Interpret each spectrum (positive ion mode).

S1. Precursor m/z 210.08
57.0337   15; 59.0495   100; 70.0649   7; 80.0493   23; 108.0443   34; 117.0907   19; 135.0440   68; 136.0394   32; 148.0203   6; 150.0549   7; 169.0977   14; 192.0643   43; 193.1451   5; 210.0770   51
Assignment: Low-mass fragments fit 117.0907 C6H13O2+, 80.0493 C5H6N+, 70.0649 C4H8N+, 59.0495 C3H7O+, 57.0337 C3H5O+. It comes off at 5.5 min.

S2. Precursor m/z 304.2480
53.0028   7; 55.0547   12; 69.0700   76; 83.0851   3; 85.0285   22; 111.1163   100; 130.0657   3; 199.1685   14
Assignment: Low-mass fragments fit 85.0285 C4H5O2+, 69.0700 C5H9+, 55.0547 C4H7+. It comes off at 5.6 min.

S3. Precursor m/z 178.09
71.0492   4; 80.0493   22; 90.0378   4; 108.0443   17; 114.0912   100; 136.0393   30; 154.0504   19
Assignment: Low-mass fragments fit 114.0912 C6H12NO+. It comes off at 5.6 min.

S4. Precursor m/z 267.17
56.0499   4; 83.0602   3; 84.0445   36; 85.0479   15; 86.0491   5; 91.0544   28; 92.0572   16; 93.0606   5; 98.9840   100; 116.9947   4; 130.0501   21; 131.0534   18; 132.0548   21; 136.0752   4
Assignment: Low-mass fragments fit 130.0501 C5H8NO3+, 91.0544 C7H7+, 84.0445 C4H6NO+. It comes off at 5.6 min.

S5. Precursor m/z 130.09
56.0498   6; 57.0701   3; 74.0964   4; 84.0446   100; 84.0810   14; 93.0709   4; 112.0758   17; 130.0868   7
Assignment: Unknown. It comes off at 5.6 min.

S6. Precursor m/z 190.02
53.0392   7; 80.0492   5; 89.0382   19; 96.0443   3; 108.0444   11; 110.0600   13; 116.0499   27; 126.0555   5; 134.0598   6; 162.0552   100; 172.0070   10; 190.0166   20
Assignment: Low-mass fragments fit 116.0499 C8H6N+. It comes off at 5.6 min.

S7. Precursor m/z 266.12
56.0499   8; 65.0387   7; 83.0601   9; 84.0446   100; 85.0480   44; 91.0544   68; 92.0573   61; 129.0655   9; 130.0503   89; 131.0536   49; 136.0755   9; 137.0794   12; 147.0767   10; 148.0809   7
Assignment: Low-mass fragments fit 136.0755 C8H10NO+, 91.0544 C7H7+, 84.0446 C4H6NO+, 65.0387 C5H5+, 56.0499 C3H6N+. It comes off at 5.6 min.

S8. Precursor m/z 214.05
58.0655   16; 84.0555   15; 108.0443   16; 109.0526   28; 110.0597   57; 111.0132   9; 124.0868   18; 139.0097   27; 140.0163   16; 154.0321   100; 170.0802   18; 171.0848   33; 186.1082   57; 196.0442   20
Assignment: Low-mass fragments fit 108.0443 C6H6NO+, 84.0555 C3H6N3+, 58.0655 C3H8N+. It comes off at 5.6 min.

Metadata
Organism or sample type: Homo sapiens
MS platform: Q Exactive
Study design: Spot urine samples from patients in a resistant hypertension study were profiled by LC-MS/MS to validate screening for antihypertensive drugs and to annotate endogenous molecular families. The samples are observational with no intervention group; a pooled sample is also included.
Extract: chloroform/methanol/water (1:3:1)
Method: pHILIC, Q Exactive, positive mode MS/MS
Clinical group: resistant hypertension patients
Smoking: NonSmoker
Material: urine
Title: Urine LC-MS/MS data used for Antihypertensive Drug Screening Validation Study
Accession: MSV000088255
